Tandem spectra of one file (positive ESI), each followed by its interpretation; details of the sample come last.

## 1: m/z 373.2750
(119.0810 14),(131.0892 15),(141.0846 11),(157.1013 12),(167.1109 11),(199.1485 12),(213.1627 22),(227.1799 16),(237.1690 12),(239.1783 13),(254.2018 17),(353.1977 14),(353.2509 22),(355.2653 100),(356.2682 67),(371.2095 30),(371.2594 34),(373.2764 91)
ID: Best ion formula, uncertain: C24H37O3+. Retention time: 347 s.

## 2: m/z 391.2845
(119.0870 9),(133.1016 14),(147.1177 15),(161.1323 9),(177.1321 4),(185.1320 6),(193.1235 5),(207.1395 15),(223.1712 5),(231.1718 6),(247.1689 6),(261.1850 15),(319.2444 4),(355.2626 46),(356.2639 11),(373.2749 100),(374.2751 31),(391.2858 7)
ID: Tentatively cholic acid, CC(CCC(=O)O)C1CCC2C3C(O)CC4CC(O)CCC4(C)C3CC(O)C12C or a related isomer (C24H40O5, [M+H-H2O]+). Class: Steroids and steroid derivatives. Confidence 0.58. Retention time: 350 s.
Fragment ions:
133.1016 = C10H13+
147.1177 = C11H15+
161.1323 = C12H17+
185.1320 = C14H17+
193.1235 = C12H17O2+ (loss of C12H22O2)
207.1395 = C13H19O2+ (loss of C11H20O2)
261.1850 = C17H25O2+ (loss of C7H14O2)
373.2749 = C24H37O3+ (loss of H2O)
391.2858 = C24H39O4+ precursor
Possible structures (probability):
3beta-Hydroxy-11-oxo-5beta-cholan-24-oic Acid, CC(CCC(=O)O)C1CCC2C3CCC4CC(O)CCC4(C)C3C(=O)CC12C as [M+H]+: 0.06
cholic acid, CC(CCC(=O)O)C1CCC2C3C(O)CC4CC(O)CCC4(C)C3CC(O)C12C as [M+H-H2O]+: 0.04
3a,7k-chenodeoxy-cholic-acid, CC(CCC(=O)O)C1CCC2C3C(=O)CC4CC(O)CCC4(C)C3CCC12C as [M+H]+: 0.04
something else: 0.86

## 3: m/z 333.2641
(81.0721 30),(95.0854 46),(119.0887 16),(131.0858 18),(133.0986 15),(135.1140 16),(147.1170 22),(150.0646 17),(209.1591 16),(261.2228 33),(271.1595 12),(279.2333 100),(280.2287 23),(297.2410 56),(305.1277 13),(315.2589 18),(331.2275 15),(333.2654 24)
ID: C18H37O5+; most likely C18H36O5 as [M+H]+. No structure assigned. Retention time: 348 s.

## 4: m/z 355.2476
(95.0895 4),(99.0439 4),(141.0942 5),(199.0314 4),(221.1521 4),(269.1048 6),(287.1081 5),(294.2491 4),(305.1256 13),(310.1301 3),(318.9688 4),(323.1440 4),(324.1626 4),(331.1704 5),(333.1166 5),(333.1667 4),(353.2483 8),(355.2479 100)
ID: Fragments with one fitting formula: 99.0439 C5H7O2+. Retention time: 347 s.

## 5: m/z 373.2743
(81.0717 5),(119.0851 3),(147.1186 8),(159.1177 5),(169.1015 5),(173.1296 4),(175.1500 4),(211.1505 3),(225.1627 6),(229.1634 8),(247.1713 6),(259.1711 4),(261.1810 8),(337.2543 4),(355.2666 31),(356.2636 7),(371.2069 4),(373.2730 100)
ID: Composition C24H37O3+; not identified further. Retention time: 352 s.

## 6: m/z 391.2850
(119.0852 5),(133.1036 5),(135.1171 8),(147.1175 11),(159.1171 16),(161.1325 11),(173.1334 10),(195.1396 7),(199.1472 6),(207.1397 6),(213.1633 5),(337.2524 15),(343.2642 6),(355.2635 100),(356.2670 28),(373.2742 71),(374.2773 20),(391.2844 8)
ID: Tentatively cholic acid, CC(CCC(=O)O)C1CCC2C3C(O)CC4CC(O)CCC4(C)C3CC(O)C12C or a related isomer (C24H40O5, [M+H-H2O]+). Class: Steroids and steroid derivatives. Confidence 0.58. Retention time: 360 s.
Fragment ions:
119.0852 = C9H11+
135.1171 = C10H15+
147.1175 = C11H15+
159.1171 = C12H15+
161.1325 = C12H17+
173.1334 = C13H17+
337.2524 = C24H33O+ (loss of 3 H2O)
343.2642 = C23H35O2+ (loss of CH4O2)
355.2635 = C24H35O2+ (loss of 2 H2O)
373.2742 = C24H37O3+ (loss of H2O)
391.2844 = C24H39O4+ precursor
Possible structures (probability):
3beta-Hydroxy-11-oxo-5beta-cholan-24-oic Acid, CC(CCC(=O)O)C1CCC2C3CCC4CC(O)CCC4(C)C3C(=O)CC12C as [M+H]+: 0.06
cholic acid, CC(CCC(=O)O)C1CCC2C3C(O)CC4CC(O)CCC4(C)C3CC(O)C12C as [M+H-H2O]+: 0.04
3a,7k-chenodeoxy-cholic-acid, CC(CCC(=O)O)C1CCC2C3C(=O)CC4CC(O)CCC4(C)C3CCC12C as [M+H]+: 0.04
something else: 0.86

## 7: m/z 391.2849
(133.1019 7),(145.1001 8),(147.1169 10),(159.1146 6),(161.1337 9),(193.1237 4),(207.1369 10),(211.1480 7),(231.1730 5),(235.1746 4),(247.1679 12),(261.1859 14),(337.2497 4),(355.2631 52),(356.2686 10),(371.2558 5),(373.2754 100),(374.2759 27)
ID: Tentatively cholic acid, CC(CCC(=O)O)C1CCC2C3C(O)CC4CC(O)CCC4(C)C3CC(O)C12C or a related isomer (C24H40O5, [M+H-H2O]+). Class: Steroids and steroid derivatives. Confidence 0.59. Retention time: 351 s.
Fragment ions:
133.1019 = C10H13+
147.1169 = C11H15+
161.1337 = C12H17+
193.1237 = C12H17O2+ (loss of C12H22O2)
211.1480 = C16H19+ (loss of C8H20O4)
261.1859 = C17H25O2+ (loss of C7H14O2)
355.2631 = C24H35O2+ (loss of 2 H2O)
373.2754 = C24H37O3+ (loss of H2O)
Possible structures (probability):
3beta-Hydroxy-11-oxo-5beta-cholan-24-oic Acid, CC(CCC(=O)O)C1CCC2C3CCC4CC(O)CCC4(C)C3C(=O)CC12C as [M+H]+: 0.06
cholic acid, CC(CCC(=O)O)C1CCC2C3C(O)CC4CC(O)CCC4(C)C3CC(O)C12C as [M+H-H2O]+: 0.04
3a,7k-chenodeoxy-cholic-acid, CC(CCC(=O)O)C1CCC2C3C(=O)CC4CC(O)CCC4(C)C3CCC12C as [M+H]+: 0.04
something else: 0.86

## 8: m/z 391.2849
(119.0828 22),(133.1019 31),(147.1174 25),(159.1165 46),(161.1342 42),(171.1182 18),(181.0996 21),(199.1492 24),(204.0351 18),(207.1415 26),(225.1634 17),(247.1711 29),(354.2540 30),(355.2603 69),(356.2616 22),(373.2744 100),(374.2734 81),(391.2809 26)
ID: Composition C24H39O4+; not identified further. Retention time: 352 s.

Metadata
Organism or sample type: Mus musculus
Instrument: Bruker impact HD (Q-TOF)
Preparation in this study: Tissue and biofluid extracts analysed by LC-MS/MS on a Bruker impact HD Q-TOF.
Treatment: saline (vehicle control)
Time: embryonic day 17.5
Material: colon
Dataset: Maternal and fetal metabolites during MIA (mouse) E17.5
